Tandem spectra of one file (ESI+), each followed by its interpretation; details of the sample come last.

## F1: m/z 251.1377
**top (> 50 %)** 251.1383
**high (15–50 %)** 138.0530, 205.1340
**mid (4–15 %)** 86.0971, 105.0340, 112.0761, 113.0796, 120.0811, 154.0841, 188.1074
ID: Ion C11H20N2NaO3+, likely [M+Na]+ of C11H20N2O3; structure open. RT 2.2 min.
Peaks: m/z 86.0971 C5H12N+ loss of C6H8NNaO3 | m/z 105.0340 C7H5O+ loss of C4H15N2NaO2 | m/z 112.0761 C6H10NO+ loss of C5H10NNaO2 | m/z 120.0811 C8H10N+ loss of C3H10NNaO3 | m/z 138.0530 C5H9NNaO2+ loss of C6H11NO | m/z 154.0841 C6H13NNaO2+ loss of C5H7NO | m/z 251.1383 C11H20N2NaO3+ (precursor)

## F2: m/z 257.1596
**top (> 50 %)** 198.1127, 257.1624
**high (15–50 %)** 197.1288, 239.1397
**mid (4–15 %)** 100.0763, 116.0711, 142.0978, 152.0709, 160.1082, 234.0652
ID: Low-mass fragments fit 160.1082 C6H14N3O2+, 152.0709 C8H10NO2+, 142.0978 C6H12N3O+, 116.0711 C5H10NO2+, 100.0763 C5H10NO+. RT 1.7 min.

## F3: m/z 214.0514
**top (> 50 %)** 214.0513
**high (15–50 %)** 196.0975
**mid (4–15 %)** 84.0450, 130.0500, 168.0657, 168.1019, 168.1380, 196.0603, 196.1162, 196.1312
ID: Best ion formula, uncertain: C7H13NNaO3S+. RT 1.8 min.

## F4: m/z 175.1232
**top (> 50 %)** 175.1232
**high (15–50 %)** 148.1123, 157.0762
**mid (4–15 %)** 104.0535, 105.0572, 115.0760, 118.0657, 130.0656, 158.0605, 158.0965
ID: Best ion formula, uncertain: C11H15N2+. RT 1.9 min.
Peaks: m/z 105.0572 C7H7N+• | m/z 118.0657 C8H8N+ loss of C3H7N | m/z 130.0656 C9H8N+ loss of C2H7N | m/z 148.1123 C10H14N+ loss of HCN | m/z 158.0965 C11H12N+ loss of NH3 | m/z 175.1232 C11H15N2+ (precursor)

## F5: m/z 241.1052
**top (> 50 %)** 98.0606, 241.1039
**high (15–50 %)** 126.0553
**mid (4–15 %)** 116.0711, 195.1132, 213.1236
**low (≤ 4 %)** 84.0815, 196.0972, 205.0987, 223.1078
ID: Low-mass fragments fit 116.0711 C5H10NO2+, 98.0606 C5H8NO+. RT 2.2 min.

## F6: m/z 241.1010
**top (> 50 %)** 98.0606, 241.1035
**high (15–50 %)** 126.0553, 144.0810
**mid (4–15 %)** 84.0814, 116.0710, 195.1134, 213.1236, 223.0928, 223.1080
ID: Formula candidates: C11H17N2O2S+ (74% of fragment height). The first would be C11H16N2O2S as [M+H]+. If C11H17N2O2S+: fragment formulas: 195.1134 C10H15N2O2+, 144.0810 C10H10N+, 126.0553 C6H8NO2+, 116.0710 C5H10NO2+, 98.0606 C5H8NO+, 84.0814 C5H10N+. RT 2.0 min.

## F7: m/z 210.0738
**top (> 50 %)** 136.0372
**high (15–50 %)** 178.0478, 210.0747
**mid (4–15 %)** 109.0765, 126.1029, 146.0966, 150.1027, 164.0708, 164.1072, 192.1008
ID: Best ion formula, uncertain: C8H13NNaO4+. RT 1.9 min.
Peaks: m/z 136.0372 C5H7NNaO2+ loss of C3H6O2 | m/z 178.0478 C7H9NNaO3+ loss of CH4O | m/z 210.0747 C8H13NNaO4+ (precursor)

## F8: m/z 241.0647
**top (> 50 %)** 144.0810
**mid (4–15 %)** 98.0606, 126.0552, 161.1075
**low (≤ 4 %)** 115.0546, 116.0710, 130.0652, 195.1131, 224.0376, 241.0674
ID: [M+H]+ of C10H12N2O3S, probably 2-(1H-indol-3-yl)ethylsulfamic acid, O=S(=O)(O)NCCc1c[nH]c2ccccc12. RT 1.9 min.
Peaks: m/z 98.0606 C5H8NO+ loss of C5H5NO2S | m/z 126.0552 C6H8NO2+ loss of C4H5NOS | m/z 144.0810 C10H10N+ (*CCc1c[nH]c2ccccc12) | m/z 161.1075 C10H13N2+ (*NCCc1c[nH]c2ccccc12) | m/z 241.0674 C10H13N2O3S+ (precursor)
Structure candidates for C10H12N2O3S [M+H]+, most likely first: 2-(1H-indol-3-yl)ethylsulfamic acid, O=S(=O)(O)NCCc1c[nH]c2ccccc12 (0.74) | none of these (0.26)

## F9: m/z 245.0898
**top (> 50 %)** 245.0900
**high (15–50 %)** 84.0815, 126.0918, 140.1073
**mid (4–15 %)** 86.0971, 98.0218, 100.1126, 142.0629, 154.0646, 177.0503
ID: Ion C11H14N2NaO3+, likely [M+Na]+ of C11H14N2O3; structure open. A better scan would help confirm this. RT 1.7 min.
Peaks: m/z 84.0815 C5H10N+ loss of C6H4NNaO3 | m/z 86.0971 C5H12N+ loss of C6H2NNaO3 | m/z 98.0218 C2H5NNaO2+ loss of C9H9NO | m/z 126.0918 C7H12NO+ loss of C4H2NNaO2 | m/z 140.1073 C8H14NO+ loss of C3NNaO2 | m/z 142.0629 C8H9NNa+ loss of C3H5NO3 | m/z 154.0646 C11H8N+ loss of H6NNaO3 | m/z 245.0900 C11H14N2NaO3+ (precursor)
Structure candidates for C11H14N2O3 [M+Na]+, most likely first: Glycyl-phenylalanine, NCC(=O)NC(Cc1ccccc1)C(=O)O (0.18) | none of these (0.82)

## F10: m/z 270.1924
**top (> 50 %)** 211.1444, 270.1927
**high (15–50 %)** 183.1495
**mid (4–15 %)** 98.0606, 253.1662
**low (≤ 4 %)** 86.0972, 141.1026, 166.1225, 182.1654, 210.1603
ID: Tentatively cyclo(L-Leu-Arg), CC(C)CC1NC(=O)C(CCCNC(=N)N)NC1=O or a related isomer (C12H23N5O2, [M+H]+). Likely class: Carboxylic acids and derivatives. RT 1.9 min.
Peaks: m/z 98.0606 C5H8NO+ loss of C7H16N4O | m/z 183.1495 C10H19N2O+ loss of C2H5N3O | m/z 211.1444 C11H19N2O2+ loss of CH5N3 | m/z 253.1662 C12H21N4O2+ loss of NH3 | m/z 270.1927 C12H24N5O2+ (precursor)
Structure candidates for C12H23N5O2 [M+H]+, most likely first: cyclo(L-Leu-Arg), CC(C)CC1NC(=O)C(CCCNC(=N)N)NC1=O (0.36) | CCC(C)C1NC(=O)C(CCCNC(=N)N)NC1=O (in silico) (0.08) | none of these (0.56)

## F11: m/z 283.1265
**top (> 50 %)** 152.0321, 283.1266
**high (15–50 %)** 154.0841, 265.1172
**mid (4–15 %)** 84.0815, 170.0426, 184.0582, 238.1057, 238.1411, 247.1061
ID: Ion C11H20N2NaO5+, likely [M+Na]+ of C11H20N2O5; structure open. A better scan would help confirm this. RT 2.0 min.
Peaks: m/z 84.0815 C5H10N+ loss of C6H10NNaO5 | m/z 152.0321 C5H7NNaO3+ loss of C6H13NO2 | m/z 154.0841 C6H13NNaO2+ loss of C5H7NO3 | m/z 170.0426 C5H9NNaO4+ loss of C6H11NO | m/z 184.0582 C6H11NNaO4+ loss of C5H9NO | m/z 238.1057 C10H17NNaO4+ loss of CH3NO | m/z 265.1172 C11H18N2NaO4+ loss of H2O | m/z 283.1266 C11H20N2NaO5+ (precursor)
Structure candidates for C11H20N2O5 [M+Na]+, most likely first: gamma-Glutamylleucine, CC(C)CC(NC(=O)CCC(N)C(=O)O)C(=O)O (0.09) | gamma-Glu-Ile, CCC(C)C(NC(=O)CCC(N)C(=O)O)C(=O)O (0.03) | none of these (0.88)

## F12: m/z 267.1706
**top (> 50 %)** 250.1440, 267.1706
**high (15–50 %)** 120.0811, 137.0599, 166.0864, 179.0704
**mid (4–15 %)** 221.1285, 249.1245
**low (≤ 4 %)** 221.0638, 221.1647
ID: [M+H]+ of C14H22N2O3, probably COc1cc(CCC(=O)NCCCCN)ccc1O. Likely class: Phenols. RT 2.0 min.
Peaks: m/z 120.0811 C8H10N+ loss of C6H13NO3 | m/z 137.0599 C8H9O2+ (*Cc1ccc(O)c(OC)c1) | m/z 166.0864 C9H12NO2+ loss of C5H11NO | m/z 179.0704 C10H11O3+ (*C(=O)CCc1ccc(O)c(OC)c1) | m/z 221.1285 C12H17N2O2+ loss of C2H6O | m/z 250.1440 C14H20NO3+ loss of NH3 | m/z 267.1706 C14H23N2O3+ (precursor)
Structure candidates for C14H22N2O3 [M+H]+, most likely first: COc1cc(CCC(=O)NCCCCN)ccc1O (0.72) | none of these (0.28)

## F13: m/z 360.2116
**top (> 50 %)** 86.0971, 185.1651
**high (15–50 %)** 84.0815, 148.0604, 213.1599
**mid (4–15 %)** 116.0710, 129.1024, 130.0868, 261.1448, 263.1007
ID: Tentatively Ile-Val-Glu, CCC(C)C(N)C(=O)NC(C(=O)NC(CCC(=O)O)C(=O)O)C(C)C or a related isomer (C16H29N3O6, [M+H]+). Likely class: Polypeptides. RT 1.9 min.
Peaks: m/z 84.0815 C5H10N+ | m/z 86.0971 C5H12N+ | m/z 116.0710 C5H10NO2+ | m/z 129.1024 C6H13N2O+ | m/z 130.0868 C6H12NO2+ | m/z 148.0604 C5H10NO4+ | m/z 185.1651 C10H21N2O+ loss of C6H9NO5 | m/z 213.1599 C11H21N2O2+ loss of C5H9NO4 | m/z 261.1448 C11H21N2O5+ loss of C5H9NO
Structure candidates for C16H29N3O6 [M+H]+, most likely first: Leu-Val-Glu, CC(C)CC(N)C(=O)NC(C(=O)NC(CCC(=O)O)C(=O)O)C(C)C (0.18) | Ile-Val-Glu, CCC(C)C(N)C(=O)NC(C(=O)NC(CCC(=O)O)C(=O)O)C(C)C (0.09) | Val-Leu-Glu, CC(C)CC(NC(=O)C(N)C(C)C)C(=O)NC(CCC(=O)O)C(=O)O (0.04) | none of these (0.69)

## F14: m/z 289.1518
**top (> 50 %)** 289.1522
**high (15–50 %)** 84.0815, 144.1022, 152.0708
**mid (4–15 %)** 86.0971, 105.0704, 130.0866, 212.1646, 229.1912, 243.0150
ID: Low-mass fragments fit 130.0866 C6H12NO2+, 105.0704 C8H9+, 86.0971 C5H12N+, 84.0815 C5H10N+. Often a marker: 86.0971 (leucine or isoleucine immonium), 84.0815 (lysine or pipecolate immonium); isomers are possible. RT 2.2 min.

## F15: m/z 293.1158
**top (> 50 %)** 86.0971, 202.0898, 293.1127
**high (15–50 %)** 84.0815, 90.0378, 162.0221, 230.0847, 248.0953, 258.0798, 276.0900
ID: Formula candidates: C11H21N2O5S+ (85% of fragment height). Precursor loses NH3 to 276.0900, H2O + NH3 to 258.0798, CH3NO to 248.0953. Low-mass fragments fit 86.0971 C5H12N+, 84.0815 C5H10N+. Often a marker: 86.0971 (leucine or isoleucine immonium), 84.0815 (lysine or pipecolate immonium); isomers are possible. RT 2.1 min.

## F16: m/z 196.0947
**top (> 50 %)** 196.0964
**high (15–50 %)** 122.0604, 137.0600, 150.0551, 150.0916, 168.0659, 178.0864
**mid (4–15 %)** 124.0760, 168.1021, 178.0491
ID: Best ion formula, uncertain: C8H15NNaO3+. The call may need more than this one scan. RT 2.1 min.

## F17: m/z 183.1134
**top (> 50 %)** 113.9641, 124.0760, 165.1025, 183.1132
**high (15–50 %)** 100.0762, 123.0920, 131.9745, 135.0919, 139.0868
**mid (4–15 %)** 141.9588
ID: The ion is C9H15N2O2+. A better scan would help confirm this. RT 2.2 min.
Peaks: m/z 100.0762 C5H10NO+ loss of C4H5NO | m/z 123.0920 C7H11N2+ loss of C2H4O2 | m/z 124.0760 C7H10NO+ loss of C2H5NO | m/z 135.0919 C8H11N2+ loss of CH4O2 | m/z 139.0868 C7H11N2O+ loss of C2H4O | m/z 165.1025 C9H13N2O+ loss of H2O | m/z 183.1132 C9H15N2O2+ (precursor)

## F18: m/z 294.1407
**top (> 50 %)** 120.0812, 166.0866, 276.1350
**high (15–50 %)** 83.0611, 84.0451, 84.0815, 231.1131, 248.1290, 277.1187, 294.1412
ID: Low-mass fragments fit 84.0815 C5H10N+, 84.0451 C4H6NO+, 83.0611 C4H7N2+. Often a marker: 84.0815 (lysine or pipecolate immonium), 84.0451 (glutamate or glutamine fragment); isomers are possible. RT 1.9 min.

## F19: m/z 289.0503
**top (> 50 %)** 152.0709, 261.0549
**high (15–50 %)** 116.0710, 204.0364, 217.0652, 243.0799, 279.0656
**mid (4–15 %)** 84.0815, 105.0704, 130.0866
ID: Formula candidates: C10H13N2O6S+ (77% of fragment height). Precursor loses CO to 261.0549. Low-mass fragments fit 130.0866 C6H12NO2+, 116.0710 C5H10NO2+, 105.0704 C8H9+, 84.0815 C5H10N+. RT 1.9 min.

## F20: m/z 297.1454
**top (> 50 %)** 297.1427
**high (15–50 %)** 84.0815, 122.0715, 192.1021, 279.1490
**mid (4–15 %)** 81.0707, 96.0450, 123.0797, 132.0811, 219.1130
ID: Low-mass fragments fit 132.0811 C9H10N+, 122.0715 C6H8N3+, 96.0450 C5H6NO+, 84.0815 C5H10N+, 81.0707 C6H9+. Often a marker: 84.0815 (lysine or pipecolate immonium); isomers are possible. RT 1.9 min.

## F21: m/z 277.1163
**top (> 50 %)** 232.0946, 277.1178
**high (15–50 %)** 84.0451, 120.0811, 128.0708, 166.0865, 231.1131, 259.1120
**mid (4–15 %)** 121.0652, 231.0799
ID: Best ion formula, uncertain: C12H18N2NaO4+. RT 2.2 min.
Peaks: m/z 84.0451 C4H6NO+ loss of C8H12NNaO3 | m/z 120.0811 C8H10N+ loss of C4H8NNaO4 | m/z 121.0652 C8H9O+ loss of C4H9N2NaO3 | m/z 128.0708 C6H10NO2+ loss of C6H8NNaO2 | m/z 166.0865 C9H12NO2+ loss of C3H6NNaO2 | m/z 232.0946 C11H15NNaO3+ loss of CH3NO | m/z 277.1178 C12H18N2NaO4+ (precursor)

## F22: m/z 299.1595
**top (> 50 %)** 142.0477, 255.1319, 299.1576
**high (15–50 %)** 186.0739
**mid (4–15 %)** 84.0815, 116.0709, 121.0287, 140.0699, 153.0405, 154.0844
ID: Low-mass fragments fit 116.0709 C5H10NO2+, 84.0815 C5H10N+. RT 1.7 min.

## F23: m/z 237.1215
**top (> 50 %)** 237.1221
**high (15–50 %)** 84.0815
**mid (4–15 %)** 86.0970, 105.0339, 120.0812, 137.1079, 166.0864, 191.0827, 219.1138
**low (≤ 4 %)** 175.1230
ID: Low-mass fragments fit 137.1079 C8H13N2+, 86.0970 C5H12N+, 84.0815 C5H10N+. Often a marker: 86.0970 (leucine or isoleucine immonium), 84.0815 (lysine or pipecolate immonium); isomers are possible. RT 2.2 min.

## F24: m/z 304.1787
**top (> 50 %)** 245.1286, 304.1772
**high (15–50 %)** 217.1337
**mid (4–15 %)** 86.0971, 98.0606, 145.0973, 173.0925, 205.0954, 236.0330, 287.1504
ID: [M+H]+ of C15H21N5O2; probably N=C(N)NCCCC1NC(=O)C(Cc2ccccc2)NC1=O or a near isomer. Likely class: Carboxylic acids and derivatives. RT 2.0 min.
Peaks: m/z 86.0971 C5H12N+ | m/z 98.0606 C5H8NO+ | m/z 145.0973 C6H13N2O2+ loss of C9H9N3 | m/z 217.1337 C13H17N2O+ loss of C2H5N3O | m/z 245.1286 C14H17N2O2+ loss of CH5N3 | m/z 287.1504 C15H19N4O2+ loss of NH3 | m/z 304.1772 C15H22N5O2+ (precursor)
Structure candidates for C15H21N5O2 [M+H]+, most likely first: N=C(N)NCCCC1NC(=O)C(Cc2ccccc2)NC1=O (0.71) | none of these (0.29)

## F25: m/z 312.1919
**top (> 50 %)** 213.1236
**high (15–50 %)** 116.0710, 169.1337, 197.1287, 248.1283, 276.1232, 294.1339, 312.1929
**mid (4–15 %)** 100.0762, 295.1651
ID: [M+H]+ of C15H25N3O4; probably Val-pro-pro, CC(C)C(N)C(=O)N1CCCC1C(=O)N1CCCC1C(=O)O or a near isomer. RT 2.1 min.
Peaks: m/z 100.0762 C5H10NO+ | m/z 116.0710 C5H10NO2+ loss of C10H16N2O2 | m/z 169.1337 C9H17N2O+ loss of C6H9NO3 | m/z 197.1287 C10H17N2O2+ loss of C5H9NO2 | m/z 213.1236 C10H17N2O3+ loss of C5H9NO | m/z 248.1283 C14H18NO3+ loss of CH8N2O | m/z 295.1651 C15H23N2O4+ loss of NH3 | m/z 312.1929 C15H26N3O4+ (precursor)
Structure candidates for C15H25N3O4 [M+H]+, most likely first: Val-pro-pro, CC(C)C(N)C(=O)N1CCCC1C(=O)N1CCCC1C(=O)O (0.46) | none of these (0.54)

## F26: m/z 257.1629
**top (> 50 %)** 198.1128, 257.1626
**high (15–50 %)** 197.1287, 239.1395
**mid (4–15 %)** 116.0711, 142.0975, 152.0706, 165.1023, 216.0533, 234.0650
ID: Low-mass fragments fit 116.0711 C5H10NO2+. RT 1.7 min.

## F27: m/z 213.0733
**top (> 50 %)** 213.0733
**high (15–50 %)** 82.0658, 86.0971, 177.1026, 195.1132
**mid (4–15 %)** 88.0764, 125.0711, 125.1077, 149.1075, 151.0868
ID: Unknown. RT 1.8 min.

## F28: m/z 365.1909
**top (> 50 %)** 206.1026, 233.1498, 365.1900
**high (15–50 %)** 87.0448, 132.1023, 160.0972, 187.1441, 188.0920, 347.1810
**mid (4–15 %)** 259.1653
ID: Formula candidates: C15H29N2O8+ (100% of fragment height). Precursor loses H2O to 347.1810, C5H8O4 to 233.1498. Low-mass fragments fit 160.0972 C7H14NO3+, 132.1023 C6H14NO2+, 87.0448 C4H7O2+. RT 1.8 min.

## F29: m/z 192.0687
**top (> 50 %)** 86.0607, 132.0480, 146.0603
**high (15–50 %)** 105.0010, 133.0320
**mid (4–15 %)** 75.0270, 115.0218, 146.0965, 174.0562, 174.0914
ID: [M+H]+ of C7H13NO3S, probably 3-(2-acetamidoethylsulfanyl)propanoic acid, CC(=O)NCCSCCC(=O)O. Likely class: Carboxylic acids and derivatives. RT 1.7 min.
Peaks: m/z 75.0270 C3H7S+ loss of C4H7NO3 | m/z 86.0607 C4H8NO+ (*CCNC(C)=O) | m/z 105.0010 C3H5O2S+ loss of C4H9NO | m/z 115.0218 C5H7OS+ loss of C2H7NO2 | m/z 132.0480 C5H10NOS+ (*CSCCNC(C)=O) | m/z 133.0320 C5H9O2S+ (*CCSCCC(=O)O)
Structure candidates for C7H13NO3S [M+H]+, most likely first: 3-(2-acetamidoethylsulfanyl)propanoic acid, CC(=O)NCCSCCC(=O)O (0.71) | none of these (0.29)

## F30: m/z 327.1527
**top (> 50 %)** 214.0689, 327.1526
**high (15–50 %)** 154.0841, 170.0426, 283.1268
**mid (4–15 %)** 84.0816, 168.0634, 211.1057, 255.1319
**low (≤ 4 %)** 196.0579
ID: Ion C13H24N2NaO6+, likely [M+Na]+ of C13H24N2O6; structure open. RT 2.2 min.
Peaks: m/z 84.0816 C5H10N+ | m/z 154.0841 C6H13NNaO2+ loss of C7H11NO4 | m/z 168.0634 C6H11NNaO3+ loss of C7H13NO3 | m/z 170.0426 C5H9NNaO4+ loss of C8H15NO2 | m/z 211.1057 C8H16N2NaO3+ loss of C5H8O3 | m/z 214.0689 C7H13NNaO5+ loss of C6H11NO | m/z 255.1319 C10H20N2NaO4+ loss of C3H4O2 | m/z 283.1268 C11H20N2NaO5+ loss of C2H4O | m/z 327.1526 C13H24N2NaO6+ (precursor)

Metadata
Species: Mus musculus
MS platform: Q Exactive
Study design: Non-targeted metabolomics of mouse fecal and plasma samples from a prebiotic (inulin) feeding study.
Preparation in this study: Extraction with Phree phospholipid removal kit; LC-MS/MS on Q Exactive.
Treatment: inulin prebiotic
Extract: Phree phospholipid removal kit
Material: feces
Project: Plasma and Fecal Samples
